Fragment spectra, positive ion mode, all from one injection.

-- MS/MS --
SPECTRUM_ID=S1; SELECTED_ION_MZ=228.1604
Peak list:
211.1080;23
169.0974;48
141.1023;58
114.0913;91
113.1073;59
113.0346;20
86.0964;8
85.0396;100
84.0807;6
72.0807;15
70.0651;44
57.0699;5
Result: Best ion formula, uncertain: C12H22NO3+. Some main peaks are unassigned, so the spectrum may be mixed. Elutes at 2.2 min.

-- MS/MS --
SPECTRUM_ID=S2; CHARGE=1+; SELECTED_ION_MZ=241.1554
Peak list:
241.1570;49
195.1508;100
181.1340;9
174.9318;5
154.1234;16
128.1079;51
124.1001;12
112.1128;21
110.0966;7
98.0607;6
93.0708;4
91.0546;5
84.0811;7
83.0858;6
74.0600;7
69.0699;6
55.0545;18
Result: Best ion formula, uncertain: C12H21N2O3+. (p = 0.81). Elutes at 2.2 min.
Peak formulas, by exact mass: 55.0545: C4H7+ loss of C8H14N2O3; 69.0699: C5H9+ loss of C7H12N2O3; 74.0600: C3H8NO+ loss of C9H13NO2; 83.0858: C6H11+ loss of C6H10N2O3; 84.0811: C5H10N+ loss of C7H11NO3; 91.0546: C7H7+ loss of C5H14N2O3; 93.0708: C7H9+ loss of C5H12N2O3; 98.0607: C5H8NO+ loss of C7H13NO2; 110.0966: C7H12N+ loss of C5H9NO3; 112.1128: C7H14N+ loss of C5H7NO3; 128.1079: C7H14NO+ loss of C5H7NO2; 154.1234: C9H16NO+ loss of C3H5NO2; 181.1340: C10H17N2O+ loss of C2H4O2; 241.1570: C12H21N2O3+ precursor
Candidates for C12H20N2O3 [M+H]+, with the chance of each: N6-((S)-2-Amino-4-pentynoyl)lysine, C#CCC(N)C(=O)NCCCCC(C)C(=O)O: 14%; something else: 86%

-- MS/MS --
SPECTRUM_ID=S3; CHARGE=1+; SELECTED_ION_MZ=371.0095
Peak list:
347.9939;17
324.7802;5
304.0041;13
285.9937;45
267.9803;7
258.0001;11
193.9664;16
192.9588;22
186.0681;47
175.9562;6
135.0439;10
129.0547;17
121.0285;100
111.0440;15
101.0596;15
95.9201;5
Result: Fragments with one fitting formula: 129.0547 C6H9O3+, 111.0440 C6H7O2+, 101.0596 C5H9O2+. Elutes at 2.8 min.

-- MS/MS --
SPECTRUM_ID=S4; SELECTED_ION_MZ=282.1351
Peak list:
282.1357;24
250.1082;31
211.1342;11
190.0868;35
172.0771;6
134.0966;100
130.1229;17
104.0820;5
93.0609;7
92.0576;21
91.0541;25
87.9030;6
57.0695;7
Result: Mass differences fit CH4O to 250.1082. Fragments with one fitting formula: 134.0966 C9H12N+, 130.1229 C7H16NO+, 91.0541 C7H7+, 57.0695 C4H9+. Ranked ion formulas (unconfirmed): C14H20NO5+ (65% of fragment height). Elutes at 2.6 min.

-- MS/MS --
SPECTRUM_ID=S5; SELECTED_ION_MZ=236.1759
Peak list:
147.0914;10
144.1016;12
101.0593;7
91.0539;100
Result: Fragments with one fitting formula: 147.0914 C9H11N2+, 91.0539 C7H7+. Ranked ion formulas (unconfirmed): C13H22N3O+ (78% of fragment height). Elutes at 2.7 min.

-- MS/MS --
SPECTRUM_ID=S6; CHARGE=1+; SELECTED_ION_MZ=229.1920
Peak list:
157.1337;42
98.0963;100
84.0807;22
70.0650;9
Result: Likely formula C12H24N2O2 ([M+H]+, ion C12H25N2O2+). (p = 0.73). Elutes at 2.1 min.
Peak formulas, by exact mass: 70.0650: C4H8N+ loss of C8H17NO2; 84.0807: C5H10N+ loss of C7H15NO2; 98.0963: C6H12N+ loss of C6H13NO2; 157.1337: C8H17N2O+ loss of C4H8O
Candidates for C12H24N2O2 [M+H]+, with the chance of each: [O-][N+]1(CC[N+]2([O-])CCCCC2)CCCCC1: 18%; 5-(piperidin-1-ylmethyl)-3-propyl-1,4,2-dioxazinane, CCCC1NOCC(CN2CCCCC2)O1: 6%; something else: 76%

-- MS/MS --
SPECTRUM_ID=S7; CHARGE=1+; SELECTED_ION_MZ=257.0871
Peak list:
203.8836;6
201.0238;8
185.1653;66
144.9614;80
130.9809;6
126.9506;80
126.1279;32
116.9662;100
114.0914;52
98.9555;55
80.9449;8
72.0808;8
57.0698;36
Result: Fragments with one fitting formula: 72.0808 C4H10N+, 57.0698 C4H9+. Elutes at 3.1 min.

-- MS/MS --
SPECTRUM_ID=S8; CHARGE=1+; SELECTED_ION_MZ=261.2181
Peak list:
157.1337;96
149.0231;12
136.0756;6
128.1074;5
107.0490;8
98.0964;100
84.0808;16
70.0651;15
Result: Likely formula C13H28N2O3 ([M+H]+, ion C13H29N2O3+). (p = 0.86). Elutes at 2.1 min.
Peak formulas, by exact mass: 70.0651: C4H8N+ loss of C9H21NO3; 84.0808: C5H10N+ loss of C8H19NO3; 98.0964: C6H12N+ loss of C7H17NO3; 107.0490: C7H7O+ loss of C6H22N2O2; 128.1074: C7H14NO+ loss of C6H15NO2; 136.0756: C8H10NO+ loss of C5H19NO2; 157.1337: C8H17N2O+ loss of C5H12O2

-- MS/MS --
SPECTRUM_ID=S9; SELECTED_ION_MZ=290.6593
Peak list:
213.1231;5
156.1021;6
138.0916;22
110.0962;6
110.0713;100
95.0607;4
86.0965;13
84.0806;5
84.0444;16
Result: Fragments with one fitting formula: 86.0965 C5H12N+, 84.0444 C4H6NO+. Elutes at 3.3 min.

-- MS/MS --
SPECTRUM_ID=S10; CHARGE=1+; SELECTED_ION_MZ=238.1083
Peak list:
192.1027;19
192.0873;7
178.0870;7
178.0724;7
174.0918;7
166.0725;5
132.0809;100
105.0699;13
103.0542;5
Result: Tentatively 2-[(2-methoxyacetyl)amino]-3-phenylpropanoic acid, COCC(=O)NC(Cc1ccccc1)C(=O)O or a related isomer (C12H15NO4, [M+H]+). Class: Carboxylic acids and derivatives. (p = 0.51). Elutes at 2.1 min.
Peak formulas, by exact mass: 103.0542: C8H7+ loss of C4H9NO4; 105.0699: C8H9+ loss of C4H7NO4; 132.0809: C9H10N+ loss of C3H6O4; 174.0918: C11H12NO+ loss of CH2O2 + H2O; 178.0870: C10H12NO2+ loss of C2H4O2; 192.1027: C11H14NO2+ loss of CH2O2
Candidates for C12H15NO4 [M+H]+, with the chance of each: 2-[(2-methoxyacetyl)amino]-3-phenylpropanoic acid, COCC(=O)NC(Cc1ccccc1)C(=O)O: 17%; N-lactoyl-phenylalanine, CC(O)C(=O)NC(Cc1ccccc1)C(=O)O: 5%; something else: 78%

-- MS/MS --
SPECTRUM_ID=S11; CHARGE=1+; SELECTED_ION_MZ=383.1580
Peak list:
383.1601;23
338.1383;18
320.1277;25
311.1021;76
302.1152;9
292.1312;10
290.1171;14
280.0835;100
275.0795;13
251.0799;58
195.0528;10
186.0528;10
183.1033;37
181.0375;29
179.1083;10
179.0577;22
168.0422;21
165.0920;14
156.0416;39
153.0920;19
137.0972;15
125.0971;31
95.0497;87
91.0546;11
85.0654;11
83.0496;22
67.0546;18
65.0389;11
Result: Fragments with one fitting formula: 91.0546 C7H7+, 83.0496 C5H7O+, 67.0546 C5H7+, 65.0389 C5H5+. Elutes at 3.3 min.

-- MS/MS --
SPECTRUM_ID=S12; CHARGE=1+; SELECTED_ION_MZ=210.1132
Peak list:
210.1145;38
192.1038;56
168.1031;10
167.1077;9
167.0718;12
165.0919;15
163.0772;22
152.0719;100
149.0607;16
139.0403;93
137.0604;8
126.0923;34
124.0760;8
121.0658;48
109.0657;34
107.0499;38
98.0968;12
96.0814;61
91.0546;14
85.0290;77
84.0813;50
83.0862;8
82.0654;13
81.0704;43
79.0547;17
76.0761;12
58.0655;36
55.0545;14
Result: Best ion formula, uncertain: C11H16NO3+. This ion alone may not settle the call. (p = 0.64). Elutes at 2.4 min.
Peak formulas, by exact mass: 55.0545: C4H7+ loss of C7H9NO3; 58.0655: C3H8N+ loss of C8H8O3; 76.0761: C3H10NO+ loss of C8H6O2; 79.0547: C6H7+ loss of C5H9NO3; 81.0704: C6H9+ loss of C5H7NO3; 82.0654: C5H8N+ loss of C6H8O3; 83.0862: C6H11+ loss of C5H5NO3; 84.0813: C5H10N+ loss of C6H6O3; 85.0290: C4H5O2+ loss of C7H11NO; 91.0546: C7H7+ loss of C4H9NO3; 96.0814: C6H10N+ loss of C5H6O3; 98.0968: C6H12N+ loss of C5H4O3; 107.0499: C7H7O+ loss of C4H9NO2; 109.0657: C7H9O+ loss of C4H7NO2; 121.0658: C8H9O+ loss of C3H7NO2; 124.0760: C7H10NO+ loss of C4H6O2; 137.0604: C8H9O2+ loss of C3H7NO; 165.0919: C10H13O2+ loss of CH3NO; 210.1145: C11H16NO3+ precursor

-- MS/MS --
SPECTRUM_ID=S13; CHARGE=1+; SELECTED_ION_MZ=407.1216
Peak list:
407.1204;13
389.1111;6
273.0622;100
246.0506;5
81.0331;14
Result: Tentatively O=c1nc2n(CC(O)C(O)C(O)CO)c3cc4c(cc3nc-2c(=O)[nH]1)OCCO4 or a related isomer (C17H18N4O8, [M+H]+). (p = 0.51). Elutes at 2.2 min.
Peak formulas, by exact mass: 81.0331: C5H5O+; 246.0506: C11H8N3O4+ loss of C6H11NO4; 273.0622: C12H9N4O4+ loss of C5H10O4; 407.1204: C17H19N4O8+ precursor

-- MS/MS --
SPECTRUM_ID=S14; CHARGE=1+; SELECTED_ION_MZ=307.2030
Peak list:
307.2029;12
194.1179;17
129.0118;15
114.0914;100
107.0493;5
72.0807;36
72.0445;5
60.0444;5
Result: Fragments with one fitting formula: 114.0914 C6H12NO+, 72.0807 C4H10N+, 72.0445 C3H6NO+. Ranked ion formulas (unconfirmed): C17H27N2O3+ (74% of fragment height). Elutes at 2.2 min.

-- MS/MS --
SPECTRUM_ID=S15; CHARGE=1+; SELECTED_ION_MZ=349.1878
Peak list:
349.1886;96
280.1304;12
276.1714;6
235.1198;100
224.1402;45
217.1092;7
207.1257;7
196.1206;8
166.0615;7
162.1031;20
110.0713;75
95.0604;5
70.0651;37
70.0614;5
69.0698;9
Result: Best ion formula, uncertain: C17H25N4O4+. (p = 0.74). Elutes at 2.6 min.
Peak formulas, by exact mass: 69.0698: C5H9+; 70.0651: C4H8N+; 95.0604: C5H7N2+; 110.0713: C5H8N3+; 162.1031: C9H12N3+ loss of C8H13NO4; 166.0615: C7H8N3O2+ loss of C10H17NO2; 217.1092: C11H13N4O+ loss of C6H12O3; 224.1402: C11H18N3O2+ loss of C6H7NO2; 276.1714: C15H22N3O2+ loss of C2H3NO2; 349.1886: C17H25N4O4+ precursor
Candidates for C17H26N4O5 [M+H-H2O]+, with the chance of each: CCCC(O)CC(=O)NC(Cc1cnc[nH]1)C(=O)N1CCCC1C(=O)O (in silico): 13%; something else: 87%

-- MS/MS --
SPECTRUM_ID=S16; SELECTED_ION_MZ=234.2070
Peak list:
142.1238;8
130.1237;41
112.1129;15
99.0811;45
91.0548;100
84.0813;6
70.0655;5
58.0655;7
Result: Best ion formula, uncertain: C12H28NO3+. (p = 0.85). Elutes at 3.2 min.
Peak formulas, by exact mass: 58.0655: C3H8N+ loss of C9H20O3; 70.0655: C4H8N+ loss of C8H20O3; 84.0813: C5H10N+ loss of C7H18O3; 91.0548: C7H7+ loss of C5H21NO3; 99.0811: C6H11O+ loss of C6H17NO2; 112.1129: C7H14N+ loss of C5H14O3
Candidates for C12H24O3 [M+NH4]+, with the chance of each: 12-Hydroxy lauric acid, O=C(O)CCCCCCCCCCCO: 30%; methyl 11-hydroxyundecanoate, COC(=O)CCCCCCCCCCO: 6%; something else: 64%

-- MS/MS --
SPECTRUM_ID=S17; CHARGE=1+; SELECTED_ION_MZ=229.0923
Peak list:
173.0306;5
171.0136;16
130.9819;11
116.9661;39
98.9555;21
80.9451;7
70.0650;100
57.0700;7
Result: Fragments with one fitting formula: 70.0650 C4H8N+. Elutes at 3.1 min.

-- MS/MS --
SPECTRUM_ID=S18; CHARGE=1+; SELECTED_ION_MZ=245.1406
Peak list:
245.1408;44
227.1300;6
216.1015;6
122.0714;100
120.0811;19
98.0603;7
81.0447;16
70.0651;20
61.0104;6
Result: Best ion formula, uncertain: C13H17N4O+. (p = 0.51). Elutes at 2.5 min.
Peak formulas, by exact mass: 70.0651: C4H8N+ loss of C9H9N3O; 81.0447: C4H5N2+ loss of C9H12N2O; 98.0603: C5H8NO+ loss of C8H9N3; 120.0811: C8H10N+ loss of C5H7N3O; 122.0714: C6H8N3+ loss of C7H9NO; 227.1300: C13H15N4+ loss of H2O; 245.1408: C13H17N4O+ precursor

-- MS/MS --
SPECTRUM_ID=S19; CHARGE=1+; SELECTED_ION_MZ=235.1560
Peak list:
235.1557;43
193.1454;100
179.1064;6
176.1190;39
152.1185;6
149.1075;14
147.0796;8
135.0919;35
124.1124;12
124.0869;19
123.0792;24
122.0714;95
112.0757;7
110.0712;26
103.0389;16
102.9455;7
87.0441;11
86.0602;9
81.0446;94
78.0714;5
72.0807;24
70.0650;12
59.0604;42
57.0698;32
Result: Likely formula C12H18N4O ([M+H]+, ion C12H19N4O+). (p = 0.72). Elutes at 2.3 min.
Peak formulas, by exact mass: 57.0698: C4H9+ loss of C8H10N4O; 59.0604: C2H7N2+ loss of C10H12N2O; 70.0650: C4H8N+ loss of C8H11N3O; 72.0807: C4H10N+ loss of C8H9N3O; 81.0446: C4H5N2+ loss of C8H14N2O; 86.0602: C4H8NO+ loss of C8H11N3; 110.0712: C5H8N3+ loss of C7H11NO; 122.0714: C6H8N3+ loss of C6H11NO; 123.0792: C6H9N3+•; 124.0869: C6H10N3+ loss of C6H9NO; 124.1124: C8H14N+ loss of C4H5N3O; 135.0919: C8H11N2+ loss of C4H8N2O; 147.0796: C10H11O+ loss of C2H8N4; 149.1075: C9H13N2+ loss of C3H6N2O; 152.1185: C8H14N3+ loss of C4H5NO; 176.1190: C10H14N3+ loss of C2H5NO; 193.1454: C10H17N4+ loss of C2H2O; 235.1557: C12H19N4O+ precursor

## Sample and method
Source: Escherichia coli
MS platform: Orbitrap ID-X
Genotype: empty vector control
Extract: butanol
Method: Orbitrap ID-X LC-MS/MS
Title: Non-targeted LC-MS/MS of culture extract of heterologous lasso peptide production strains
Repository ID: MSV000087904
